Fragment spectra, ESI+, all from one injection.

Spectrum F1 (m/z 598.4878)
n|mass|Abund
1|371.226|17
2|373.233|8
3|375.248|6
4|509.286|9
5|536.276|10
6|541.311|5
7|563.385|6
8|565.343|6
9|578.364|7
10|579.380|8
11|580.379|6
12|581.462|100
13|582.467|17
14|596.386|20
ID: [M+NH4]+ of C31H64O9; a weak lead is CCCCCCCCCCCCCCCOCCOCCOCCOCCOCCOCCOCCOCCO or something close to it. Class: Organooxygen compounds. A better scan would help confirm this. Confidence 0.62. It comes off at 602 s.
Structure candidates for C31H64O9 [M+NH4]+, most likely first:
  CCCCCCCCCCCCCCCOCCOCCOCCOCCOCCOCCOCCOCCO: 62%
  not listed: 38%
Fragment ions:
  m/z 371.226 C16H35O9+
  m/z 581.462 C31H65O9+

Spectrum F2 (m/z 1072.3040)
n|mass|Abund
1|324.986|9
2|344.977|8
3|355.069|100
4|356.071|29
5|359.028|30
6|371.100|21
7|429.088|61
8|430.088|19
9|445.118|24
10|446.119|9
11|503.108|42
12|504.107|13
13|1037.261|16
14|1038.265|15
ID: Likely siloxane background ion. Confidence 0.95. It comes off at 646 s.

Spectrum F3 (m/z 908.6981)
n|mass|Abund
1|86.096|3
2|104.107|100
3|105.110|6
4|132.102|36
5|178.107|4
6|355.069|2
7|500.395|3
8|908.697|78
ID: Ion formula probably C56H94NO8+. Confidence 0.69. It comes off at 633 s.
Fragment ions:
  m/z 104.107 C5H14NO+
  m/z 132.102 C6H14NO2+
  m/z 178.107 C7H16NO4+
  m/z 908.697 C56H94NO8+ precursor

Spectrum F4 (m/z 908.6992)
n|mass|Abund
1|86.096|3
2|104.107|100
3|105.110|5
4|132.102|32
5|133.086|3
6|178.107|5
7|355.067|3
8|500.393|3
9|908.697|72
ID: Ion formula probably C56H94NO8+. Confidence 0.69. It comes off at 624 s.
Fragment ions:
  m/z 104.107 C5H14NO+
  m/z 132.102 C6H14NO2+
  m/z 178.107 C7H16NO4+
  m/z 908.697 C56H94NO8+ precursor

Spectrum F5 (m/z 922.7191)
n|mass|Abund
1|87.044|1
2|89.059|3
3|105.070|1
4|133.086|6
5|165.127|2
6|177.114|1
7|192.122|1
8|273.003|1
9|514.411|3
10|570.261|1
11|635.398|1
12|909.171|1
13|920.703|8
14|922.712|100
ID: Low-mass fragments fit 165.127 C11H17O+, 105.070 C8H9+, 89.059 C4H9O2+, 87.044 C4H7O2+. Possible markers: 89.059 (polyethylene glycol unit). No formula scored well. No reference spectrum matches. It comes off at 623 s.

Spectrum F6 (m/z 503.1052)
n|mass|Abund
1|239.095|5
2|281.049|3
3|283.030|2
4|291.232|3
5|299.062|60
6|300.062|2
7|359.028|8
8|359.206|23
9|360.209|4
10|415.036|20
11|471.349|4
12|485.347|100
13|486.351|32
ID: Likely siloxane background ion. A better scan would help confirm this. Confidence 0.93. It comes off at 622 s.

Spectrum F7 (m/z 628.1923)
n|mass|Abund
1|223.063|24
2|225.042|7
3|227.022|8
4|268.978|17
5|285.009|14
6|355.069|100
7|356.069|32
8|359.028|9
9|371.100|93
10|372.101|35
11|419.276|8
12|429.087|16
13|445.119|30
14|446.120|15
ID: Likely siloxane background ion. Confidence 0.95. It comes off at 603 s.

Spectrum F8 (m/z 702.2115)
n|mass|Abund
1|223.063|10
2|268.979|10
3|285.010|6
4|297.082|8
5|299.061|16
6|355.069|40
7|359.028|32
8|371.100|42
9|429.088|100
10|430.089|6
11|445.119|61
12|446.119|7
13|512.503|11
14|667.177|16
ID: Likely siloxane background ion. Confidence 0.95. It comes off at 629 s.

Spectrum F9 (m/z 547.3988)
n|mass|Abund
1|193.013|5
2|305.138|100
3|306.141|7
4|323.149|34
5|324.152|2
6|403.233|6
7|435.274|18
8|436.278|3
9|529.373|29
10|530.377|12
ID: Likely Tris(2-ethylhexyl)trimellitate, CCCCC(CC)COC(=O)c1ccc(C(=O)OCC(CC)CCCC)c(C(=O)OCC(CC)CCCC)c1 or a close isomer (C33H54O6, [M+H]+). Class: Benzene and substituted derivatives. Confidence 0.81. It comes off at 650 s.
Structure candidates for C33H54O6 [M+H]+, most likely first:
  Tris(2-ethylhexyl)trimellitate, CCCCC(CC)COC(=O)c1ccc(C(=O)OCC(CC)CCCC)c(C(=O)OCC(CC)CCCC)c1: 15%
  trioctyl benzene-1,2,4-tricarboxylate, CCCCCCCCOC(=O)c1ccc(C(=O)OCCCCCCCC)c(C(=O)OCCCCCCCC)c1: 13%
  trioctan-2-yl benzene-1,2,4-tricarboxylate, CCCCCCC(C)OC(=O)c1ccc(C(=O)OC(C)CCCCCC)c(C(=O)OC(C)CCCCCC)c1: 4%
  tris(6-methylheptyl) benzene-1,2,4-tricarboxylate, CC(C)CCCCCOC(=O)c1ccc(C(=O)OCCCCCC(C)C)c(C(=O)OCCCCCC(C)C)c1: 3%
  tris(6-methylheptyl) benzene-1,3,5-tricarboxylate, CC(C)CCCCCOC(=O)c1cc(C(=O)OCCCCCC(C)C)cc(C(=O)OCCCCCC(C)C)c1: 3%
  not listed: 62%
Fragment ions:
  m/z 193.013 C9H5O5+
  m/z 305.138 C17H21O5+
  m/z 323.149 C17H23O6+
  m/z 435.274 C25H39O6+

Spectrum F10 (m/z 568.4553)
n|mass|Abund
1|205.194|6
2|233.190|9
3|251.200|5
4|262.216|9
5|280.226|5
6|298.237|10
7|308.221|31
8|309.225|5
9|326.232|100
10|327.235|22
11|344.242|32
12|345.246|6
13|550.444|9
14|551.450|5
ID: Tentative formulas, best first: C33H62NO6+ (76% of fragment height). If right, neutral C33H61NO6, [M+H]+. Under C33H62NO6+: fragment formulas: 550.444 C33H60NO5+, 344.242 C18H34NO5+, 326.232 C18H32NO4+, 308.221 C18H30NO3+, 298.237 C17H32NO3+, 280.226 C17H30NO2+, 262.216 C17H28NO+, 251.200 C16H27O2+, 233.190 C16H25O+, 205.194 C15H25+. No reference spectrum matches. It comes off at 654 s.

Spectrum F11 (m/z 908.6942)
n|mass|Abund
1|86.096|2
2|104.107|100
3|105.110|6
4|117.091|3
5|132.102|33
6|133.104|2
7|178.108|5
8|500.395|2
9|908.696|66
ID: Ion formula probably C56H94NO8+. Confidence 0.69. It comes off at 641 s.
Fragment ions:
  m/z 104.107 C5H14NO+
  m/z 132.102 C6H14NO2+
  m/z 178.108 C7H16NO4+
  m/z 908.696 C56H94NO8+ precursor

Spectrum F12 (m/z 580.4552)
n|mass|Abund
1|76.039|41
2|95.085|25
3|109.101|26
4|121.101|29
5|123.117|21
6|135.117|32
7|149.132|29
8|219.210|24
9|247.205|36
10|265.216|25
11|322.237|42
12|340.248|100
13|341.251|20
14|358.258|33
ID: Ion formula probably C34H62NO6+. Confidence 0.84. It comes off at 647 s.
Fragment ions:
  m/z 76.039 C2H6NO2+
  m/z 95.085 C7H11+
  m/z 109.101 C8H13+
  m/z 121.101 C9H13+
  m/z 123.117 C9H15+
  m/z 135.117 C10H15+
  m/z 149.132 C11H17+
  m/z 219.210 C16H27+
  m/z 247.205 C17H27O+
  m/z 265.216 C17H29O2+
  m/z 322.237 C19H32NO3+
  m/z 340.248 C19H34NO4+
  m/z 358.258 C19H36NO5+

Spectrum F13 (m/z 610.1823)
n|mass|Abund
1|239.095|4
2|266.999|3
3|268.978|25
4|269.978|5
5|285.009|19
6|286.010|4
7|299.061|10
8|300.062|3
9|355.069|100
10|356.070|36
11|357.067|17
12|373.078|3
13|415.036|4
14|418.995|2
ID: Likely siloxane background ion. Confidence 0.95. It comes off at 603 s.

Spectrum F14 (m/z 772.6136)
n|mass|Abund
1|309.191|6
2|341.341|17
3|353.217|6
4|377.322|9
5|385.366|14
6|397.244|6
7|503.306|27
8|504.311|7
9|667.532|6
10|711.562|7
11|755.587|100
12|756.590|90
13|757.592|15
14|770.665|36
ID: [M+NH4]+ of C40H82O12; a weak lead is CCCCCCCCCCCCCCCCCCOCCOCCOCCOCCOCCOCCOCCOCCOCCOCCOCCO or something close to it. Class: Organooxygen compounds. A better scan would help confirm this. Confidence 0.67. It comes off at 647 s.
Structure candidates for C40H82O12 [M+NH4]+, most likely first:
  CCCCCCCCCCCCCCCCCCOCCOCCOCCOCCOCCOCCOCCOCCOCCOCCOCCO: 67%
  not listed: 33%
Fragment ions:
  m/z 309.191 C14H29O7+
  m/z 341.341 C22H45O2+
  m/z 353.217 C16H33O8+
  m/z 385.366 C24H49O3+
  m/z 397.244 C18H37O9+
  m/z 503.306 C22H47O12+
  m/z 667.532 C36H75O10+
  m/z 711.562 C38H79O11+
  m/z 755.587 C40H83O12+

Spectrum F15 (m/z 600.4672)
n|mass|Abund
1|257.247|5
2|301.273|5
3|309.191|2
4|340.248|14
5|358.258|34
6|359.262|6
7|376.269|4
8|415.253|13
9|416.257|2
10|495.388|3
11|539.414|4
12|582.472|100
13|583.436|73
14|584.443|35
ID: Composition C30H66NO10+; not identified further. A better scan would help confirm this. Much of the strong signal is not assigned to this ion. It comes off at 657 s.

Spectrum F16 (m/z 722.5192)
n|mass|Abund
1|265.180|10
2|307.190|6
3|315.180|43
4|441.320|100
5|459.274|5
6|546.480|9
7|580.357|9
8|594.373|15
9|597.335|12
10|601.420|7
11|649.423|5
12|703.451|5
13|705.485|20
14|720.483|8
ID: Likely formula C41H68O9 ([M+NH4]+, ion C41H72NO9+). A better scan would help confirm this. Confidence 0.88. It comes off at 620 s.
Fragment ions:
  m/z 265.180 C16H25O3+
  m/z 307.190 C18H27O4+
  m/z 315.180 C16H27O6+
  m/z 441.320 C25H45O6+
  m/z 594.373 C33H54O9+•

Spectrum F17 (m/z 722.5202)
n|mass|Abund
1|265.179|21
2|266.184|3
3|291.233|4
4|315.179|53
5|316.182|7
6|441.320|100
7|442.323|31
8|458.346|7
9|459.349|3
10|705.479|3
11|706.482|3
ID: Likely formula C41H68O9 ([M+NH4]+, ion C41H72NO9+). A better scan would help confirm this. Confidence 0.88. It comes off at 632 s.
Fragment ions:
  m/z 265.179 C16H25O3+
  m/z 315.179 C16H27O6+
  m/z 441.320 C25H45O6+
  m/z 458.346 C25H48NO6+

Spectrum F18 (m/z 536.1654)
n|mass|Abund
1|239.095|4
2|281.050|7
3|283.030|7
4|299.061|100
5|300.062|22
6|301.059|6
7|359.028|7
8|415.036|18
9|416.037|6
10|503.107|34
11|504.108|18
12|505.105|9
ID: Likely siloxane background ion. Confidence 0.95. It comes off at 620 s.

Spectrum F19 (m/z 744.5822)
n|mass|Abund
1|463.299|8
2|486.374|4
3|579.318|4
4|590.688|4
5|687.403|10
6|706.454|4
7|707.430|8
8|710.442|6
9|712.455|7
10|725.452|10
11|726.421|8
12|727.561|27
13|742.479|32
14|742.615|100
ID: Composition C38H82NO12+; not identified further. A better scan would help confirm this. Much of the strong signal is not assigned to this ion. It comes off at 614 s.

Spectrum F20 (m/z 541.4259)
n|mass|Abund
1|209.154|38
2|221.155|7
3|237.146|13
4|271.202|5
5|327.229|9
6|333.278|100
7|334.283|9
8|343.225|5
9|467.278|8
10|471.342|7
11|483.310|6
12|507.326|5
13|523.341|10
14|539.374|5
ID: Ion formula probably C35H57O4+. Confidence 0.85. It comes off at 600 s.
Fragment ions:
  m/z 209.154 C13H21O2+
  m/z 333.278 C22H37O2+
  m/z 343.225 C22H31O3+

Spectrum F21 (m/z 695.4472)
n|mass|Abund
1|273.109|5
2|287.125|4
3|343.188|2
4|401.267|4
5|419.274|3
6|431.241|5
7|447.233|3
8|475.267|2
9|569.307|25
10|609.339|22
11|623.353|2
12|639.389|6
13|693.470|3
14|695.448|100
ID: Tentative formulas, best first: C40H64NaO8+ (85% of fragment height). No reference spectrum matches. It comes off at 616 s.

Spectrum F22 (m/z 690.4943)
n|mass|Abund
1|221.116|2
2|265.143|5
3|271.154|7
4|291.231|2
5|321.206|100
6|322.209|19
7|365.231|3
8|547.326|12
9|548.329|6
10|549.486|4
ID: Tentative formulas, best first: C32H74N3O8P2+ (92% of fragment height). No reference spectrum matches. It comes off at 616 s.

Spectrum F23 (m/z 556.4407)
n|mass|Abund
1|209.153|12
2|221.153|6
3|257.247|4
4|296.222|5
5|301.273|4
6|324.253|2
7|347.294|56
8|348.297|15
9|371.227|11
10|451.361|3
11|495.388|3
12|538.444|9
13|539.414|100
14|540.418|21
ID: [M+NH4]+ of C28H58O9; a weak lead is Octaethylene glycol monododecyl ether, CCCCCCCCCCCCOCCOCCOCCOCCOCCOCCOCCOCCO or something close to it. Class: Organooxygen compounds. A better scan would help confirm this. Confidence 0.62. It comes off at 655 s.
Structure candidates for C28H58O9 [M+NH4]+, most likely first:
  Octaethylene glycol monododecyl ether, CCCCCCCCCCCCOCCOCCOCCOCCOCCOCCOCCOCCO: 62%
  not listed: 38%
Fragment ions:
  m/z 209.153 C13H21O2+
  m/z 221.153 C14H21O2+
  m/z 296.222 C17H30NO3+
  m/z 301.273 C18H37O3+
  m/z 371.227 C16H35O9+
  m/z 539.414 C28H59O9+

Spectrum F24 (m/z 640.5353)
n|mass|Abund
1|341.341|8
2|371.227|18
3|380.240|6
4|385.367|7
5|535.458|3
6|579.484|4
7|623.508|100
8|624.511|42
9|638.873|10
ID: [M+NH4]+ of C34H70O9; a weak lead is CCCCCCCCCCCCCCCCCCOCCOCCOCCOCCOCCOCCOCCOCCO or something close to it. Class: Organooxygen compounds. A better scan would help confirm this. Confidence 0.57. It comes off at 651 s.
Structure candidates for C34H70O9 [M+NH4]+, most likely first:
  CCCCCCCCCCCCCCCCCCOCCOCCOCCOCCOCCOCCOCCOCCO: 57%
  not listed: 43%
Fragment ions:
  m/z 341.341 C22H45O2+
  m/z 371.227 C16H35O9+
  m/z 623.508 C34H71O9+

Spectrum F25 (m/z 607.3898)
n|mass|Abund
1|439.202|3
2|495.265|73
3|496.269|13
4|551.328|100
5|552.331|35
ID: Likely formula C38H55O4P ([M+H]+, ion C38H56O4P+). Confidence 0.87. It comes off at 626 s.
Structure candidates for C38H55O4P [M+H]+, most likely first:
  CC(C)(C)c1ccc(OP(=O)(Oc2ccc(C(C)(C)C)cc2C(C)(C)C)Oc2ccc(C(C)(C)C)cc2C(C)(C)C)cc1 (in silico): 17%
  (2-tert-butylphenyl) bis(2,4-ditert-butylphenyl) phosphate, CC(C)(C)c1ccc(OP(=O)(Oc2ccccc2C(C)(C)C)Oc2ccc(C(C)(C)C)cc2C(C)(C)C)c(C(C)(C)C)c1: 3%
  not listed: 80%
Fragment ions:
  m/z 495.265 C30H40O4P+
  m/z 551.328 C34H48O4P+

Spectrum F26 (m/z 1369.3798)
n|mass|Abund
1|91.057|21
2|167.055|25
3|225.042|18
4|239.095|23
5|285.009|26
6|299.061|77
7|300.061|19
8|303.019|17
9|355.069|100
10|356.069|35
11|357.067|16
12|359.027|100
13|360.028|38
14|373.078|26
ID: Likely siloxane background ion. Confidence 0.95. It comes off at 655 s.

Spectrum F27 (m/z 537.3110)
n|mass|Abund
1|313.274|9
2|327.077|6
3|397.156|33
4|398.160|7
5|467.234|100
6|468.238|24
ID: Ion formula probably C33H46O4P+. Class: Organic phosphoric acids and derivatives. Confidence 0.81. It comes off at 657 s.
Structure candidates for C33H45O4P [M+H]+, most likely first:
  tris[4-(2-methylbutan-2-yl)phenyl] phosphate, CCC(C)(C)c1ccc(OP(=O)(Oc2ccc(C(C)(C)CC)cc2)Oc2ccc(C(C)(C)CC)cc2)cc1: 36%
  tris[2-(2-methylbutan-2-yl)phenyl] phosphate, CCC(C)(C)c1ccccc1OP(=O)(Oc1ccccc1C(C)(C)CC)Oc1ccccc1C(C)(C)CC: 10%
  tris(2-pentylphenyl) phosphate, CCCCCc1ccccc1OP(=O)(Oc1ccccc1CCCCC)Oc1ccccc1CCCCC: 4%
  tris(4-pentylphenyl) phosphate, CCCCCc1ccc(OP(=O)(Oc2ccc(CCCCC)cc2)Oc2ccc(CCCCC)cc2)cc1: 4%
  not listed: 46%
Fragment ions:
  m/z 327.077 C18H16O4P+
  m/z 397.156 C23H26O4P+
  m/z 467.234 C28H36O4P+

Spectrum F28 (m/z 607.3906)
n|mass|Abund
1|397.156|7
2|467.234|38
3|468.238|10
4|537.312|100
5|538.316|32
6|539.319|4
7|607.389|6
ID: Ion formula probably C38H56O4P+. Confidence 0.74. It comes off at 639 s.
Fragment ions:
  m/z 397.156 C23H26O4P+
  m/z 467.234 C28H36O4P+
  m/z 537.312 C33H46O4P+
  m/z 607.389 C38H56O4P+ precursor

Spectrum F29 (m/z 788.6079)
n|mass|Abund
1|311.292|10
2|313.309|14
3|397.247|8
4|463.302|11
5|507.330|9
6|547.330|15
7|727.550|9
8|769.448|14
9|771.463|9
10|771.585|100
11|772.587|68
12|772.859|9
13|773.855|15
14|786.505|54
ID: Composition C40H86NO13+; not identified further. A better scan would help confirm this. It comes off at 612 s.

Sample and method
Source: Ostreopsis
Mass spectrometer: LTQ Orbitrap Elite
Material: culture supernatant
Method: HCD 25 fragmentation
Extract: PPL solid phase extraction at pH 2
Data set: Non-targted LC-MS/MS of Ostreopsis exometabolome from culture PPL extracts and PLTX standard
Tags: Ostreopsis, DOM, exometabolome
